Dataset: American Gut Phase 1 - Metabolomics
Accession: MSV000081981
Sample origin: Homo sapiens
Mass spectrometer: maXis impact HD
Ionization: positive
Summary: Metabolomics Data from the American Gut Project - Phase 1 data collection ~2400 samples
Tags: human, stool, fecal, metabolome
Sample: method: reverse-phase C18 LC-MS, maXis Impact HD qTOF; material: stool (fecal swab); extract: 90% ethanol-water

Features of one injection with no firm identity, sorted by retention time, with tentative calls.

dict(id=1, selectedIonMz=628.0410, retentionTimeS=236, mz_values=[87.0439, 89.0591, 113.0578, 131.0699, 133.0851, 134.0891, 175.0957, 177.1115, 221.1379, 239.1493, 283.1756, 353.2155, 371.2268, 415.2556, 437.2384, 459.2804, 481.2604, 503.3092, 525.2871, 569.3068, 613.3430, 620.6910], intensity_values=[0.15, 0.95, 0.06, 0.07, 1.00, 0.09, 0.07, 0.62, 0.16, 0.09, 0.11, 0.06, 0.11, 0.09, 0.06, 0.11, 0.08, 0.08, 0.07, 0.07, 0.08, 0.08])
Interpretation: Low-mass fragments fit 133.0851 C6H13O3+, 131.0699 C6H11O3+, 89.0591 C4H9O2+, 87.0439 C4H7O2+.

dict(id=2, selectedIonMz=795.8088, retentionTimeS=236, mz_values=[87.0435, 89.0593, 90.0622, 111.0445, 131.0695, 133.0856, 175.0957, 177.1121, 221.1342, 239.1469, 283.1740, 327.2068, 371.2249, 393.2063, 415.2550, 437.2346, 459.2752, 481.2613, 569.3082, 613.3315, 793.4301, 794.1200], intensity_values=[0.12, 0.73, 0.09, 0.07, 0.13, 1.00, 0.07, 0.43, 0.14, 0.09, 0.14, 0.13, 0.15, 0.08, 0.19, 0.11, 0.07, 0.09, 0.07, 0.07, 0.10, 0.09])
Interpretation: Low-mass fragments fit 133.0856 C6H13O3+, 131.0695 C6H11O3+, 89.0593 C4H9O2+, 87.0435 C4H7O2+.

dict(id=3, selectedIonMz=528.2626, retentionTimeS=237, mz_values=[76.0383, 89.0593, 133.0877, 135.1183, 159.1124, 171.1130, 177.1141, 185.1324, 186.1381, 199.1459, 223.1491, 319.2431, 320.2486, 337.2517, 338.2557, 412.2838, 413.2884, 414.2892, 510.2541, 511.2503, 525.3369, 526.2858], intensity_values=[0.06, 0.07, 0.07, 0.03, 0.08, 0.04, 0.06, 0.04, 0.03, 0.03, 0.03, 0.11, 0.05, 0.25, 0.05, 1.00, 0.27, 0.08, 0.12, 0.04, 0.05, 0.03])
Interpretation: Ion formula probably C26H42NO8S+. This scan alone may not settle the call.

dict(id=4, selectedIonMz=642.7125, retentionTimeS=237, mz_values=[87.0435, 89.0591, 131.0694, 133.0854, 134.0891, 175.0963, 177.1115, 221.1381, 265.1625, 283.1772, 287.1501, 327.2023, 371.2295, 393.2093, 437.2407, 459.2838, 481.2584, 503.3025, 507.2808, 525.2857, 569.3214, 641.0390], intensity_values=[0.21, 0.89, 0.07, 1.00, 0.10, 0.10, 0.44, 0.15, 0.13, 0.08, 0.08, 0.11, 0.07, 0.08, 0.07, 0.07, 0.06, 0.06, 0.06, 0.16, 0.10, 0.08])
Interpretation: Low-mass fragments fit 133.0854 C6H13O3+, 131.0694 C6H11O3+, 89.0591 C4H9O2+, 87.0435 C4H7O2+.

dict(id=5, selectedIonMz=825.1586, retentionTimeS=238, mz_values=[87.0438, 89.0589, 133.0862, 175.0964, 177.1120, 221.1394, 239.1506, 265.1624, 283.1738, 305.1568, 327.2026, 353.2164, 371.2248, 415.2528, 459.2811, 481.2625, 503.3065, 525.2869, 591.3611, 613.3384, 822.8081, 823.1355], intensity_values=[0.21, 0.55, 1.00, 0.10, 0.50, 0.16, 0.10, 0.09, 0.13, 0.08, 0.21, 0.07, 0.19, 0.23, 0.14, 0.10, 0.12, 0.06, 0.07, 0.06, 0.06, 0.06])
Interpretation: Low-mass fragments fit 89.0589 C4H9O2+, 87.0438 C4H7O2+.

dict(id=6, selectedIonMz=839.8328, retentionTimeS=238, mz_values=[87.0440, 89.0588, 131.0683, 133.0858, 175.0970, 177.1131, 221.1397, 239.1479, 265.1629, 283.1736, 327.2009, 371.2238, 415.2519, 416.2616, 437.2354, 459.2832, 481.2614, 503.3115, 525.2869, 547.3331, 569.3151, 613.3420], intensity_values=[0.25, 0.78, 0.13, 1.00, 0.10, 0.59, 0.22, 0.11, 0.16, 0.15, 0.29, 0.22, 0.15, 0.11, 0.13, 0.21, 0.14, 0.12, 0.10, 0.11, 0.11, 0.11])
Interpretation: Low-mass fragments fit 133.0858 C6H13O3+, 89.0588 C4H9O2+, 87.0440 C4H7O2+.

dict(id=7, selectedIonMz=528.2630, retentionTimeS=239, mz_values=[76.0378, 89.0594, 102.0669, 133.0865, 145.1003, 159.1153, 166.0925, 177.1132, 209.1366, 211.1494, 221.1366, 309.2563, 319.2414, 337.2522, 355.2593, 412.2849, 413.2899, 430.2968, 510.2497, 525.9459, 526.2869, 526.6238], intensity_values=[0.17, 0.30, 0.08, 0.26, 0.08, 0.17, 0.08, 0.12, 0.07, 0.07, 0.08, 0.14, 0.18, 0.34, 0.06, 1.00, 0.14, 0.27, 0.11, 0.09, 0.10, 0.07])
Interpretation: Composition C26H42NO8S+; not identified further.

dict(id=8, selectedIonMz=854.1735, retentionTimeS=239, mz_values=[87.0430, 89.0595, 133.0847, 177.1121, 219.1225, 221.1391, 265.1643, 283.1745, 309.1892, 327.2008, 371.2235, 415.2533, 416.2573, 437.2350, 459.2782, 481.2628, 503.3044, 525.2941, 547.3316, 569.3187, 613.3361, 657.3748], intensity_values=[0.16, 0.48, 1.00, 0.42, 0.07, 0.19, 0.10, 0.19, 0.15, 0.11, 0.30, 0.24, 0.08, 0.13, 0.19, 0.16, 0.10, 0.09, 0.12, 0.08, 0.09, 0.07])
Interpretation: Low-mass fragments fit 89.0595 C4H9O2+.

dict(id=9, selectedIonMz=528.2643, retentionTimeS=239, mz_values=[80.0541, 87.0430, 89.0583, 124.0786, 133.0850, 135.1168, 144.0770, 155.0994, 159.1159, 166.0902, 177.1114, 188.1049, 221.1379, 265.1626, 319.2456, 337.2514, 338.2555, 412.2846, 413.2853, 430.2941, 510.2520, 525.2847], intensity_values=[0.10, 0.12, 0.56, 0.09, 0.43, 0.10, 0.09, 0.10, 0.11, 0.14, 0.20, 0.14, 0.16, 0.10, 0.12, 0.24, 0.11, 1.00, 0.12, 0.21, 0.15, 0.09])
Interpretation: Composition C26H42NO8S+; not identified further.

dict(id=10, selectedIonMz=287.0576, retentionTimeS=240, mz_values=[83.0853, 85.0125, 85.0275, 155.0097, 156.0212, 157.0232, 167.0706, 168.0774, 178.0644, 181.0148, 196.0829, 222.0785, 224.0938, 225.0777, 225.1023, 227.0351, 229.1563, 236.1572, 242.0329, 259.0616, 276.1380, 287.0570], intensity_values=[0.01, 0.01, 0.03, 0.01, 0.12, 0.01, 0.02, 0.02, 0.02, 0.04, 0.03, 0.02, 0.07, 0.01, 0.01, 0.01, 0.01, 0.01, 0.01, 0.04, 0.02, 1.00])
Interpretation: Ion formula probably C15H12ClN2O2+. (p = 0.53).
Annotated peaks: 287.0570 = C15H12ClN2O2+ precursor | 259.0616 = C14H12ClN2O+ loss of CO | 225.0777 = C14H11NO2+• | 224.0938 = C14H12N2O+• | 222.0785 = C14H10N2O+• | 181.0148 = C8H6ClN2O+ | 178.0644 = C13H8N+ | 156.0212 = C7H7ClNO+ | 85.0275 = C4H5O2+

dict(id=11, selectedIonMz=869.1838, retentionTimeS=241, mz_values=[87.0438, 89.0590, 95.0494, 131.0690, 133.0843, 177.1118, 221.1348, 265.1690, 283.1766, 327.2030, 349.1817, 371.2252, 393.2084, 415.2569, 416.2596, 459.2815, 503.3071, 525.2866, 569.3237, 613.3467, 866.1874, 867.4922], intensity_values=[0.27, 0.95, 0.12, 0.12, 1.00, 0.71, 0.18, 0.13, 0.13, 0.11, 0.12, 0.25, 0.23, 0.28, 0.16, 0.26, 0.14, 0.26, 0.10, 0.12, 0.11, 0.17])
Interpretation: Low-mass fragments fit 95.0494 C6H7O+, 89.0590 C4H9O2+, 87.0438 C4H7O2+.

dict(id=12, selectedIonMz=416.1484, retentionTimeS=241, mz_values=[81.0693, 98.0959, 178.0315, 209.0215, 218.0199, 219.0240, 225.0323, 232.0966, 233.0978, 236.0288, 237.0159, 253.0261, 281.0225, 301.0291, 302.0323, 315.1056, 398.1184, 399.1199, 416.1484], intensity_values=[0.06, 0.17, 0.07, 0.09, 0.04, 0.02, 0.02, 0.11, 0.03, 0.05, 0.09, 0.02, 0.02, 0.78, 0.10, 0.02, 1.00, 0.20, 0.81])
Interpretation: Low-mass fragments fit 98.0959 C6H12N+, 81.0693 C6H9+.

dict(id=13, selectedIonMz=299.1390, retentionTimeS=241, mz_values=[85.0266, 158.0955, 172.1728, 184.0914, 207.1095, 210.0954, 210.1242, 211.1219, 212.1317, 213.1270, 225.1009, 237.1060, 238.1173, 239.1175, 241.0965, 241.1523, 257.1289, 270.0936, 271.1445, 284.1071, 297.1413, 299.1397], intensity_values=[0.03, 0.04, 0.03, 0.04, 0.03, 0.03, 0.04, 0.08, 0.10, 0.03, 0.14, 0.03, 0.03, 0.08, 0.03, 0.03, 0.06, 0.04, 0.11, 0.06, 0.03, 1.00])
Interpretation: Ion formula probably C17H19N2O3+.

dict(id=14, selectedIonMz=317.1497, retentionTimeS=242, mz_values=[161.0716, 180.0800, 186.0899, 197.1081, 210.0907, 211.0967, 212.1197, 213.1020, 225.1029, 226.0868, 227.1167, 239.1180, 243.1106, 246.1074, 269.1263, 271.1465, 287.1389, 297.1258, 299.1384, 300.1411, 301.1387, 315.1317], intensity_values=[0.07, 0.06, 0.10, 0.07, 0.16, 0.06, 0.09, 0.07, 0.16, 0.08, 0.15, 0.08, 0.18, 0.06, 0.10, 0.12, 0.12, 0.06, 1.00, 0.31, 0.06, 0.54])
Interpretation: Ion C17H21N2O4+, likely [M+H]+ of C17H20N2O4; structure open. (p = 0.79).
Annotated peaks: 299.1384 = C17H19N2O3+ loss of H2O | 287.1389 = C16H19N2O3+ loss of CH2O | 239.1180 = C15H15N2O+ loss of C2H6O3 | 227.1167 = C14H15N2O+ loss of C3H6O3 | 213.1020 = C13H13N2O+ | 210.0907 = C14H12NO+ | 186.0899 = C12H12NO+ | 180.0800 = C13H10N+

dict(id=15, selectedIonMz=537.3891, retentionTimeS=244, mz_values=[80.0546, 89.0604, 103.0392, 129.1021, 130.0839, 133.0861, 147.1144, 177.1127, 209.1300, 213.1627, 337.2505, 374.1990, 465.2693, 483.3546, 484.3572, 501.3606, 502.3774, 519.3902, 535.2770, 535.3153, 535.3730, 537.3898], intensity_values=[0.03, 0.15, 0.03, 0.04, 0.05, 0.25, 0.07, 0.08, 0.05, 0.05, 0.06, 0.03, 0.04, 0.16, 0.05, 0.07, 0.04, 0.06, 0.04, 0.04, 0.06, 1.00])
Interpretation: Tentatively Lys-CA, CC(CCC(=O)NC(CCCCN)C(=O)O)C1CCC2C3C(O)CC4CC(O)CCC4(C)C3CC(O)C12C or a related isomer (C30H52N2O6, [M+H]+).
